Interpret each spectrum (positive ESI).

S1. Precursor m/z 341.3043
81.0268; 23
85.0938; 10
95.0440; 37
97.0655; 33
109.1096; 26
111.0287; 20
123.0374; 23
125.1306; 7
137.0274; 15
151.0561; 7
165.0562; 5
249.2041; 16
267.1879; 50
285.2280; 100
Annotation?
Ion formula C21H41O3+; adduct and structure open. A better scan would help confirm this. Some main peaks are unassigned, so the spectrum may be mixed. Eluted at 11.7 min.

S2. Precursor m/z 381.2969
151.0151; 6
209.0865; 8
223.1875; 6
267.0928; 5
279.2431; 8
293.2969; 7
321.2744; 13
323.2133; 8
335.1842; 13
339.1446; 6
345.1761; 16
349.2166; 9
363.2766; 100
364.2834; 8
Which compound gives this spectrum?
Best ion formula, uncertain: C21H42NaO4+. A better scan would help confirm this. Some main peaks are unassigned, so the spectrum may be mixed. Eluted at 11.9 min.

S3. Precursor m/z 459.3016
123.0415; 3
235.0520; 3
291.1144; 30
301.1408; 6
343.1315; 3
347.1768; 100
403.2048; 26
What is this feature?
C28H44O3P+; most likely C28H43O3P as [M+H]+. No structure assigned. Class: Benzene and substituted derivatives. Estimated probability 0.79. Eluted at 12.9 min.
Candidates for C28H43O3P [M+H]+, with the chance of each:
- bis(2,4-ditert-butylphenyl) hydrogen phosphite, CC(C)(C)c1ccc(OP(O)Oc2ccc(C(C)(C)C)cc2C(C)(C)C)c(C(C)(C)C)c1: 0.24
- CC(C)(C)CC(C)(C)c1ccc(OP(O)Oc2ccc(C(C)(C)CC(C)(C)C)cc2)cc1: 0.05
- bis(3,4-ditert-butylphenyl) hydrogen phosphite, CC(C)(C)c1ccc(OP(O)Oc2ccc(C(C)(C)C)c(C(C)(C)C)c2)cc1C(C)(C)C: 0.05
- bis(4-tert-butylphenyl) 2-ethylhexyl phosphite, CCCCC(CC)COP(Oc1ccc(C(C)(C)C)cc1)Oc1ccc(C(C)(C)C)cc1: 0.04
- bis(2,6-ditert-butylphenyl) hydrogen phosphite, CC(C)(C)c1cccc(C(C)(C)C)c1OP(O)Oc1c(C(C)(C)C)cccc1C(C)(C)C: 0.04
- something else: 0.58

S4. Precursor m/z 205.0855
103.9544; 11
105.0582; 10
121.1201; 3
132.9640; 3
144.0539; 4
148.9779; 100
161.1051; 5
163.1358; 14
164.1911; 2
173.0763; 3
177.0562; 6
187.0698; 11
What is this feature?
Best ion formula, uncertain: C12H13O3+. A better scan would help confirm this. Some main peaks are unassigned, so the spectrum may be mixed. Eluted at 12.9 min.

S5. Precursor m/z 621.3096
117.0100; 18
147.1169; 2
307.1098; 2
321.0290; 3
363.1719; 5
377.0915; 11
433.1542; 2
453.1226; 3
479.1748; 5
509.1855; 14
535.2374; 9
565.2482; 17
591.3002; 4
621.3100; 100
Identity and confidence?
Neutral losses: CH2O to 591.3002, C4H8 to 565.2482. C33H51O7P2+; most likely C33H50O7P2 as [M+H]+. No structure assigned. A better scan would help confirm this. Estimated probability 0.88. Eluted at 12.9 min.
Candidates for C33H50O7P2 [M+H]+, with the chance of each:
- CC(C)(C)c1ccc(OP2OCC3(CO2)COP(=O)(Oc2ccc(C(C)(C)C)cc2C(C)(C)C)OC3)c(C(C)(C)C)c1: 0.29
- CC(C)(C)c1ccc(OP2(=O)OCC3(CO2)COP(=O)(c2ccc(C(C)(C)C)cc2C(C)(C)C)OC3)c(C(C)(C)C)c1 (in silico): 0.03
- something else: 0.68

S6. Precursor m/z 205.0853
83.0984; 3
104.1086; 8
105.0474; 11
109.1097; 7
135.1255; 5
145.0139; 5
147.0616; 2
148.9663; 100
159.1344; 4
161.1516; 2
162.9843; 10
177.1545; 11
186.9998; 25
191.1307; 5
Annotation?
Best ion formula, uncertain: C12H13O3+. A better scan would help confirm this. Some main peaks are unassigned, so the spectrum may be mixed. Eluted at 12.2 min.

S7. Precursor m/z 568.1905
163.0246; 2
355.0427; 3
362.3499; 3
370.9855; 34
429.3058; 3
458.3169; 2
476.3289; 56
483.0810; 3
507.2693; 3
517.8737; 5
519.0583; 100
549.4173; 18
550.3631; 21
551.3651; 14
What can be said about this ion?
Likely siloxane background ion. A better scan would help confirm this. Estimated probability 0.93. Eluted at 11.1 min.

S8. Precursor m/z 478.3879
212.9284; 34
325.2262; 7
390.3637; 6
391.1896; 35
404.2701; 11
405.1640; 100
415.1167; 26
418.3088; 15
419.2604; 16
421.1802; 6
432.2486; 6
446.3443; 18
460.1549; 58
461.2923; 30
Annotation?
Best ion formula, uncertain: C29H52NO4+. Some main peaks are unassigned, so the spectrum may be mixed. Eluted at 11.7 min.

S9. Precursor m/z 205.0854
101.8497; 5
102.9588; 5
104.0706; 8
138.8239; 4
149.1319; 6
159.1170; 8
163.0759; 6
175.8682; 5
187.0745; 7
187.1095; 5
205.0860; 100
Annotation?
Neutral losses: H2O to 187.0745, C2H2O to 163.0759. Best ion formula, uncertain: C12H13O3+. Eluted at 11.7 min.

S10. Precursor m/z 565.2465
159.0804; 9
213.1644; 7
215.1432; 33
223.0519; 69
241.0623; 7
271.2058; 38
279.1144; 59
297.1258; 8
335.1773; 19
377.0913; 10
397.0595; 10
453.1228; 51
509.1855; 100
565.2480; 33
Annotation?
Neutral losses: C4H8 to 509.1855. Main product ions: 509.1855 C25H35O7P2+, 279.1144 C15H20O3P+, 223.0519 C11H12O3P+. Best ion formula, uncertain: C29H43O7P2+. Estimated probability 0.58. Eluted at 12.1 min.

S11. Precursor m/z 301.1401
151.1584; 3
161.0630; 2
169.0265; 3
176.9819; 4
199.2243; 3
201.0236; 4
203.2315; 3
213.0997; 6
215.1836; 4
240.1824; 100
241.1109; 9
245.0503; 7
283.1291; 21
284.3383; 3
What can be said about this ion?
Neutral losses: H2O to 283.1291. Best ion formula, uncertain: C16H22NaO4+. A better scan would help confirm this. Eluted at 11.0 min.

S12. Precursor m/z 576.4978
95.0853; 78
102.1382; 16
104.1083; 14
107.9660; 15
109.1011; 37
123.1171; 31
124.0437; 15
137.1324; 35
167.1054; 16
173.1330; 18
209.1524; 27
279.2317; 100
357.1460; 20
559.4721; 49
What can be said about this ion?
Neutral losses: NH3 to 559.4721. C36H66NO4+; most likely C36H62O4 as [M+NH4]+. No structure assigned. Estimated probability 0.79. Eluted at 11.5 min.
Candidates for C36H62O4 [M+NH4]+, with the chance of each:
- FAHFA 18:2/18:2, CCCCCC=CCC=CCCCCCCCC(=O)OC(C=CCC=CCCCCC)CCCCCCC(=O)O: 0.07
- CCCCCC=CCC=CCCCCCCCC(=O)OC(C=CC=CCCCCCCCC(=O)O)CCCCC: 0.06
- CCCCCC=CCC=CCCCCCCCC(=O)OC(CC=CCC=CCCCCCCCC(=O)O)CCC: 0.06
- CCCCCC=CCC=CCCCCCCCC(=O)OC(CCCCCCC=CCC=CCCCCC)C(=O)O: 0.05
- CCC=CCC=CCC=CCCCCCCCC(=O)OC(CC=CCCCCCCCC(=O)O)CCCCCC (in silico): 0.03
- something else: 0.73

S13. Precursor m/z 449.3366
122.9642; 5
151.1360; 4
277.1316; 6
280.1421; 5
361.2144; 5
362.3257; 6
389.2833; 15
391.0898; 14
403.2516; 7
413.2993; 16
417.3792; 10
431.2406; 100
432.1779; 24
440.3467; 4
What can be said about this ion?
Best ion formula, uncertain: C26H45N2O4+. A better scan would help confirm this. Some main peaks are unassigned, so the spectrum may be mixed. Eluted at 11.6 min.

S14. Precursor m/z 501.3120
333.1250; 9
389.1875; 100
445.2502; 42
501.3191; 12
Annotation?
Neutral losses: C4H8 to 445.2502. Assigned ions: 445.2502 C26H38O4P+, 389.1875 C22H30O4P+. C30H46O4P+; most likely C30H45O4P as [M+H]+. No structure assigned. Estimated probability 0.78. Eluted at 11.3 min.
Candidates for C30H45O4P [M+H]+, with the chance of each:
- CC1c2cc(C(C)(C)C)cc(C(C)(C)C)c2OP(=O)(O)Oc2c1cc(C(C)(C)C)cc2C(C)(C)C: 0.22
- Cc1c(C(C)(C)C)cc(C(C)(C)C)c2c1-c1c(C)c(C(C)(C)C)cc(C(C)(C)C)c1OP(=O)(O)O2: 0.06
- CC(C)(C)c1cc2c(c(C(C)(C)C)c1)OP(=O)(O)Oc1c(cc(C(C)(C)C)cc1C(C)(C)C)CC2: 0.04
- something else: 0.68

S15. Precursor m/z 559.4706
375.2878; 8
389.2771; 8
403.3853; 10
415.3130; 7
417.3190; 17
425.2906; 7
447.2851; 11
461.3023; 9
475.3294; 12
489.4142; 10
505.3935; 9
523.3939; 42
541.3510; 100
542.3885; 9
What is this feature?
Best ion formula, uncertain: C36H63O4+. A better scan would help confirm this. Some main peaks are unassigned, so the spectrum may be mixed. Eluted at 11.7 min.

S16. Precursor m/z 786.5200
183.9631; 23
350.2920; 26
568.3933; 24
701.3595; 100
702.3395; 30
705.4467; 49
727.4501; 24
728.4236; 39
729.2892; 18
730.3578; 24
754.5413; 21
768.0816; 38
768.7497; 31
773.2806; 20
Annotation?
Neutral losses: C3H9N to 727.4501. No confident formula. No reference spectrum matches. Eluted at 11.0 min.

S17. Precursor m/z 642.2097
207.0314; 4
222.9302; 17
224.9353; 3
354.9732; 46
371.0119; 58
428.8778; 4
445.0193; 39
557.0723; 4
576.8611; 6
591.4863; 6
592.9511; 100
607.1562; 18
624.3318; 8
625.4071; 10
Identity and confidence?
Likely siloxane background ion. A better scan would help confirm this. Estimated probability 0.93. Eluted at 13.0 min.

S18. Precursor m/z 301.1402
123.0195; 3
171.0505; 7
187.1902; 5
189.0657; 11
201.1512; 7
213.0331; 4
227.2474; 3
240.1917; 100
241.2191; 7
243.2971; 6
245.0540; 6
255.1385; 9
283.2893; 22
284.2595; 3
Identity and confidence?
Ion formula C16H22NaO4+; adduct and structure open. This ion alone may not settle the call. Eluted at 11.5 min.

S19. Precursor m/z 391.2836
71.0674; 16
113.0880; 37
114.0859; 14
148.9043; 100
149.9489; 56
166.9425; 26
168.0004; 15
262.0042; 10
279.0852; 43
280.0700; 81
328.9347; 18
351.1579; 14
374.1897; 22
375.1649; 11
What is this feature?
Ion formula C24H39O4+; adduct and structure open. A better scan would help confirm this. Some main peaks are unassigned, so the spectrum may be mixed. Eluted at 13.0 min.

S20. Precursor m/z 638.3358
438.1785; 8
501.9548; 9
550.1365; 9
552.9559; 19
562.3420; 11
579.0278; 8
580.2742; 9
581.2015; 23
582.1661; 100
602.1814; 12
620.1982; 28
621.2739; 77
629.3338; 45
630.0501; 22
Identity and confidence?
Best ion formula, uncertain: C33H54NO7P2+. This ion alone may not settle the call. Some main peaks are unassigned, so the spectrum may be mixed. Eluted at 12.2 min.

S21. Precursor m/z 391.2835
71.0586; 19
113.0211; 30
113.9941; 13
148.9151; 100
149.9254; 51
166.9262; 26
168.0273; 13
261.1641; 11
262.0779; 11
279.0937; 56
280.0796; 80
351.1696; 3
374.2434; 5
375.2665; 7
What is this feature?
Best ion formula, uncertain: C24H39O4+. A better scan would help confirm this. Some main peaks are unassigned, so the spectrum may be mixed. Eluted at 11.6 min.

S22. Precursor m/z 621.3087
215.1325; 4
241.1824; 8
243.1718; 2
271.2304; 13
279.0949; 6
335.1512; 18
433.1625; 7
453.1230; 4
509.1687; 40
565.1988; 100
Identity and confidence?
Ion formula C33H51O7P2+; adduct and structure open. A better scan would help confirm this. Some main peaks are unassigned, so the spectrum may be mixed. Eluted at 12.1 min.

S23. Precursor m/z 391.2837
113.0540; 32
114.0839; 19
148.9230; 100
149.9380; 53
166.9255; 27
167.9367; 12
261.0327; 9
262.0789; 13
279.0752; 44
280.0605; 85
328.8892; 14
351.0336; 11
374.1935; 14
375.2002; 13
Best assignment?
Best ion formula, uncertain: C24H39O4+. A better scan would help confirm this. Some main peaks are unassigned, so the spectrum may be mixed. Eluted at 12.5 min.

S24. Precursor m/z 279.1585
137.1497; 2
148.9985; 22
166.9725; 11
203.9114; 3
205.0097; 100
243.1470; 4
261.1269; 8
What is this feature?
Ion formula C16H23O4+; adduct and structure open. A better scan would help confirm this. Some main peaks are unassigned, so the spectrum may be mixed. Eluted at 11.6 min.

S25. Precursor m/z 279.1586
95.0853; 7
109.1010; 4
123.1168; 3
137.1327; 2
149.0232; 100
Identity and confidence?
Peaks explained: 149.0232 C8H5O3+, 95.0853 C7H11+. [M+H]+ of C16H22O4; a weak lead is Dibutyl phthalate, CCCCOC(=O)c1ccccc1C(=O)OCCCC or something close to it. Estimated probability 0.52. Eluted at 11.2 min.
Candidates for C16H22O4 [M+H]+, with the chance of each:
- Dibutyl phthalate, CCCCOC(=O)c1ccccc1C(=O)OCCCC: 0.52
- Diisobutyl phthalate, CC(C)COC(=O)c1ccccc1C(=O)OCC(C)C: 0.07
- MEHP, CCCCC(CC)COC(=O)c1ccccc1C(=O)O: 0.05
- something else: 0.36

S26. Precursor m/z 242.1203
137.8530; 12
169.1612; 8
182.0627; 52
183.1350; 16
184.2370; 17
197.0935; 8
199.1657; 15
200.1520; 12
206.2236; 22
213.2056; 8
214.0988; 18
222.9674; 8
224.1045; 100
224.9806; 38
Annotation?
Best ion formula, uncertain: C12H20NO2S+. A better scan would help confirm this. Some main peaks are unassigned, so the spectrum may be mixed. Eluted at 12.6 min.

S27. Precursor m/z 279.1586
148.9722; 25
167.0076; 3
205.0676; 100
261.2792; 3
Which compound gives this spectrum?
Best ion formula, uncertain: C16H23O4+. Some main peaks are unassigned, so the spectrum may be mixed. Eluted at 12.3 min.

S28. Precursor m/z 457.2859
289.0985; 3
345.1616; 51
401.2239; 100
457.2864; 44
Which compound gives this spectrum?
Neutral losses: C4H8 to 401.2239. C28H42O3P+; most likely C28H41O3P as [M+H]+. No structure assigned. Estimated probability 0.71. Eluted at 12.4 min.
Candidates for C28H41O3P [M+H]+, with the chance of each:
- CC(C)(C)c1cc(C(C)(C)C)c2op(O)oc3c(C(C)(C)C)cc(C(C)(C)C)cc3c2c1: 0.27
- something else: 0.73

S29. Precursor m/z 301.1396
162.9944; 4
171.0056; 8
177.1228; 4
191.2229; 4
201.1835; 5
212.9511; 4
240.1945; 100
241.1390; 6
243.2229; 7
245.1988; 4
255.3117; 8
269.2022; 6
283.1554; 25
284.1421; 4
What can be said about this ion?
Best ion formula, uncertain: C16H22NaO4+. A better scan would help confirm this. Eluted at 12.2 min.

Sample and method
Organism or sample type: Homo sapiens
Mass spectrometer: LTQ Velos ETD
Method: LC-MS/MS lipidomics positive mode
Clinical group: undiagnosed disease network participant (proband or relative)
Material: blood plasma
Dataset: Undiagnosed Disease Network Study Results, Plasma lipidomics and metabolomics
